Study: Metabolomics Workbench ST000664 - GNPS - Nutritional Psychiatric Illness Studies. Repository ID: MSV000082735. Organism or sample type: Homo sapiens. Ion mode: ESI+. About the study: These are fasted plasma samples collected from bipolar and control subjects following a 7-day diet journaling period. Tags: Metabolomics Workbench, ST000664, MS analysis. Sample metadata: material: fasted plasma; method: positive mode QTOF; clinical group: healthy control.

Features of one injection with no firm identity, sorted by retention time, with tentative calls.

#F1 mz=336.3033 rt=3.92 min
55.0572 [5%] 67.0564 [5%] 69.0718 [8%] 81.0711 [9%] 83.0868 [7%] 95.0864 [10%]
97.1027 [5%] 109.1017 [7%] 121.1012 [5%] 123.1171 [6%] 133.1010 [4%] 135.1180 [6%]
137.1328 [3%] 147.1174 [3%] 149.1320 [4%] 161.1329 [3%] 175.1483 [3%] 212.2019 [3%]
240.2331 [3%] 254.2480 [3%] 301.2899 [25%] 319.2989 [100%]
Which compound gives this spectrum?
Low-mass fragments fit 135.1180 C10H15+, 123.1171 C9H15+, 121.1012 C9H13+, 109.1017 C8H13+, 95.0864 C7H11+, 83.0868 C6H11+, 81.0711 C6H9+.

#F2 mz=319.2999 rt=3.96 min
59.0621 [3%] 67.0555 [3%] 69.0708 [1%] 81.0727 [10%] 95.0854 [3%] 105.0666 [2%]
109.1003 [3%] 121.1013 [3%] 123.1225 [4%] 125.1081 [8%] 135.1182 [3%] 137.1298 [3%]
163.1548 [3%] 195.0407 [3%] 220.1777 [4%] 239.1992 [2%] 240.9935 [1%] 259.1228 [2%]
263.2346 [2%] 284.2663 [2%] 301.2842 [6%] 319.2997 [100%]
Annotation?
Ion formula probably C22H39O+.

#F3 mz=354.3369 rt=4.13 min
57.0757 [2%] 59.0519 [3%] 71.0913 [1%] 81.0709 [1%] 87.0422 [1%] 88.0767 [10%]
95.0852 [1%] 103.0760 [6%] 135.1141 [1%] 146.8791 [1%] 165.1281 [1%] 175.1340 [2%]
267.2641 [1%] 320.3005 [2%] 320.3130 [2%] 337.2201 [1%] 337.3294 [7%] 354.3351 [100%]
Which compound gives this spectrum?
Ion formula probably C22H44NO2+. A better scan would help confirm this.
Candidates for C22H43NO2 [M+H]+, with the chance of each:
  9% 1-morpholin-4-yloctadecan-1-one, CCCCCCCCCCCCCCCCCC(=O)N1CCOCC1
  6% 16-methyl-1-morpholin-4-ylheptadecan-1-one, CC(C)CCCCCCCCCCCCCCC(=O)N1CCOCC1
  85% something else
Peak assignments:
  81.0709: C6H9+
  88.0767: C4H10NO+
  95.0852: C7H11+
  103.0760: C5H11O2+
  165.1281: C11H17O+ (C11H27NO lost)
  354.3351: C22H44NO2+ precursor

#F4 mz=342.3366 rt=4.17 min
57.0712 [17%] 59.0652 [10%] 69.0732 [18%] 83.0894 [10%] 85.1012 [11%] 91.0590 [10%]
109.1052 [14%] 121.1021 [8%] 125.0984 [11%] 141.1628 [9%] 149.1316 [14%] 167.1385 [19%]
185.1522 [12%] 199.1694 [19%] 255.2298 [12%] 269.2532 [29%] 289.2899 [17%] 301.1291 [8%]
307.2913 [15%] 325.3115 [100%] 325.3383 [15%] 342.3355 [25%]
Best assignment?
Composition C21H44NO2+; not identified further. A better scan would help confirm this.

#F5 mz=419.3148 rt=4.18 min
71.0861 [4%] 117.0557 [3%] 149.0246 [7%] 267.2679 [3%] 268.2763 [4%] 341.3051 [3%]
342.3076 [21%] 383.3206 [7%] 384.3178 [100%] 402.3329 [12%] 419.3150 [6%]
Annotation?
Composition C26H43O4+; not identified further. A better scan would help confirm this. Much of the strong signal is not assigned to this ion.

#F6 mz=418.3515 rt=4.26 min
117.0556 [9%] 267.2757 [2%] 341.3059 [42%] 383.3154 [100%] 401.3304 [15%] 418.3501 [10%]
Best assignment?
Ion C23H48NO5+, likely [M+NH4]+ of C23H44O5; structure open. Class: Glycerolipids.
Peak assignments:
  117.0556: C5H9O3+
  341.3059: C21H41O3+ (C2H7NO2 lost)
  383.3154: C23H43O4+ (H2O + NH3 lost)
  418.3501: C23H48NO5+ precursor

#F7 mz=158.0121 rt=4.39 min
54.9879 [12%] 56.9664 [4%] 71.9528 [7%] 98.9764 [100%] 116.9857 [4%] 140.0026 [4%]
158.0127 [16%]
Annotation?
Likely inorganic or metal-containing ion.

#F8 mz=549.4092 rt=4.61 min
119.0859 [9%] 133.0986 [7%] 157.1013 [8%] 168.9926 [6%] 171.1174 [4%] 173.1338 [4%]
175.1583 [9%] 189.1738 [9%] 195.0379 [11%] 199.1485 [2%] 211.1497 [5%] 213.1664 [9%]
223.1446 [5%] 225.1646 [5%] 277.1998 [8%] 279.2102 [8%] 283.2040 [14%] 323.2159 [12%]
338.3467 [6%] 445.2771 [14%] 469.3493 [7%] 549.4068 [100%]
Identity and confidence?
Low-mass fragments fit 173.1338 C13H17+, 171.1174 C13H15+, 157.1013 C12H13+, 119.0859 C9H11+.

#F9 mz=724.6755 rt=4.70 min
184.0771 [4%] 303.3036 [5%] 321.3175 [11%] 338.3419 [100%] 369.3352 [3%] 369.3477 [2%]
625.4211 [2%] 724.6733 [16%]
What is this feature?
Ion formula probably C45H90NO5+.
Peak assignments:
  303.3036: C22H39+
  321.3175: C22H41O+
  338.3419: C22H44NO+

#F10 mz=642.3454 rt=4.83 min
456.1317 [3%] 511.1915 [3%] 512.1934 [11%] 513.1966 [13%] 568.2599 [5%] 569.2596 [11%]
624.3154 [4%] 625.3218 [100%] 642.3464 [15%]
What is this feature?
Formula candidates: C39H46F2N3O3+ 0.09. Mass differences fit NH3 to 625.3218.

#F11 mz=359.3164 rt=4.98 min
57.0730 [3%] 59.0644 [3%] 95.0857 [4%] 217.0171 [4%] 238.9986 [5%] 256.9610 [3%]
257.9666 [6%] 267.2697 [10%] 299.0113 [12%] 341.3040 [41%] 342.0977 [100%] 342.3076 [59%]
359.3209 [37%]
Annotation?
Composition C21H43O4+; not identified further.

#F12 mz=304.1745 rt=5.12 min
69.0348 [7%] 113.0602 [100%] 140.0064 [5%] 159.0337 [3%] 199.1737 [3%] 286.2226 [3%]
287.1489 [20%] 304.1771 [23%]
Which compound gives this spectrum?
[M+NH4]+ of C14H22O6, probably C=C(C)C(=O)OCCOCCOCCOC(=O)C(=C)C. Class: Carboxylic acids and derivatives.
Candidates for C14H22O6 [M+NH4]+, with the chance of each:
  79% C=C(C)C(=O)OCCOCCOCCOC(=O)C(=C)C
  21% something else
Peak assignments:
  69.0348: C4H5O+ (piece *C(=O)C(=C)C)
  113.0602: C6H9O2+ (piece *CCOC(=O)C(=C)C)
  287.1489: C14H23O6+ (NH3 lost)
  304.1771: C14H26NO6+ precursor

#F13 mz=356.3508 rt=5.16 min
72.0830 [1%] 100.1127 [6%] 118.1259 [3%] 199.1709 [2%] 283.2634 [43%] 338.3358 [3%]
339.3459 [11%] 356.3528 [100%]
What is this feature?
Ion formula probably C22H46NO2+.
Peak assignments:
  100.1127: C6H14N+
  199.1709: C12H23O2+ (C10H23N lost)
  283.2634: C18H35O2+ (C4H11N lost)
  356.3528: C22H46NO2+ precursor

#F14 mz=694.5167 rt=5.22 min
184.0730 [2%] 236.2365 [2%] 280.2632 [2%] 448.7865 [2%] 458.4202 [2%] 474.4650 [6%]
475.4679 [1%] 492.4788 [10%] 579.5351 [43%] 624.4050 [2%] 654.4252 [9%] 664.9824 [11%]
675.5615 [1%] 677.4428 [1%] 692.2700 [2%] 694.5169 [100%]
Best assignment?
Formula candidates: C40H73NO6P+ 0.29.

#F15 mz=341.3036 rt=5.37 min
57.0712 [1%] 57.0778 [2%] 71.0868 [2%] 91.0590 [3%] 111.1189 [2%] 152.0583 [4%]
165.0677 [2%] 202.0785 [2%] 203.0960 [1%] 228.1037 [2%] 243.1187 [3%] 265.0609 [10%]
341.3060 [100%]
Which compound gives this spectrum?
Ion formula probably C21H41O3+. This spectrum alone may not be enough to confirm it.

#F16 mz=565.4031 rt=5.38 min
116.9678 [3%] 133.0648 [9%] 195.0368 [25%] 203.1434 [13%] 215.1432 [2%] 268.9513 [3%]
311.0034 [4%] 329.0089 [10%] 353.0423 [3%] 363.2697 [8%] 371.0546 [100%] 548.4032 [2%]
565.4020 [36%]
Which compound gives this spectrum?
Composition C40H53O2+; not identified further. Much of the strong signal is not assigned to this ion.

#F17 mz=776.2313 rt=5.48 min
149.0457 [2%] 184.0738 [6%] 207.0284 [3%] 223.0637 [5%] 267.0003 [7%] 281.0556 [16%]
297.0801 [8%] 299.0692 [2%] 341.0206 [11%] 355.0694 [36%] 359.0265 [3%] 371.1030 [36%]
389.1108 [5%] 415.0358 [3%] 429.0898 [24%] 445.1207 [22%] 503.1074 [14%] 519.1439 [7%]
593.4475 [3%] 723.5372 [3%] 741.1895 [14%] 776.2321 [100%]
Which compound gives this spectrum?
Likely siloxane background ion.

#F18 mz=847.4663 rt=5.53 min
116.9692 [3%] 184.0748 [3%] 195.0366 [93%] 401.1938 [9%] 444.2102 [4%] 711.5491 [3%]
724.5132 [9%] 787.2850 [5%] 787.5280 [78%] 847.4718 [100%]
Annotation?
Ion formula probably C46H74KNaO8P+. Another ion of the same compound would help confirm this.

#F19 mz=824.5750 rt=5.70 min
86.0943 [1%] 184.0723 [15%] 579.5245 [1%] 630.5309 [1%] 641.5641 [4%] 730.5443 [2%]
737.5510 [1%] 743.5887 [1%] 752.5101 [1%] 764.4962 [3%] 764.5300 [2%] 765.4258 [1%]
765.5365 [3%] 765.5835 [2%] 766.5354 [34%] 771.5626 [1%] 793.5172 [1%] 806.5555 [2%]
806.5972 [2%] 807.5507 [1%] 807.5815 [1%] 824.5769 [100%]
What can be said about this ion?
Ion formula probably C46H83NO9P+. A better scan would help confirm this.
Peak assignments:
  184.0723: C9H12O4+•
  641.5641: C39H78O4P+ (C7H5NO5 lost)
  730.5443: C40H77NO8P+ (C6H6O lost)
  764.5300: C43H75NO8P+ (C3H8O lost)
  765.5835: C45H82O7P+ (CHNO2 lost)
  766.5354: C43H77NO8P+ (C3H6O lost)
  824.5769: C46H83NO9P+ precursor

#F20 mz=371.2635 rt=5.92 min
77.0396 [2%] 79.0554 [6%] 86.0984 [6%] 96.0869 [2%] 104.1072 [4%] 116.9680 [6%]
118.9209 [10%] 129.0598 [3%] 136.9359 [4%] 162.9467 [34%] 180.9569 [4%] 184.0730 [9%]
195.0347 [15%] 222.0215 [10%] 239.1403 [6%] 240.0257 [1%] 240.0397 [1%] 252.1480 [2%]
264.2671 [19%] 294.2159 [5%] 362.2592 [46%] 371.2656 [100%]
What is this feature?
Low-mass fragments fit 104.1072 C5H14NO+, 79.0554 C6H7+.

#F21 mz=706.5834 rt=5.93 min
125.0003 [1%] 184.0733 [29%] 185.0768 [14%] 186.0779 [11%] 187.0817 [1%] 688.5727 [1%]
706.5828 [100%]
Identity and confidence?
Formula candidates: C38H81N3O6P+ 0.54. If right, neutral C38H80N3O6P, [M+H]+.

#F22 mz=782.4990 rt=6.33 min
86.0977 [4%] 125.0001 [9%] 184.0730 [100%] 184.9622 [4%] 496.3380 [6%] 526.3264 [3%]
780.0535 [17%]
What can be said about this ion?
Ion formula probably C42H73NO10P+. Class: Glycerophospholipids.
Candidates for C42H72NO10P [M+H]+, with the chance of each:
  17% CCCCC=CCCCCCCCC(=O)OCC(COP(=O)([O-])OCC[N+](C)(C)C)OC(=O)CCCC=CCC1C=CC(=O)C1C=CC(O)CCCCC
  6% CCCCC=CCCCCCCCC(=O)OC(COC(=O)CCCC=CCC1C=CC(=O)C1C=CC(O)CCCCC)COP(=O)([O-])OCC[N+](C)(C)C
  77% something else
Peak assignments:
  125.0001: C2H6O4P+
  184.0730: C5H15NO4P+
  496.3380: C24H51NO7P+
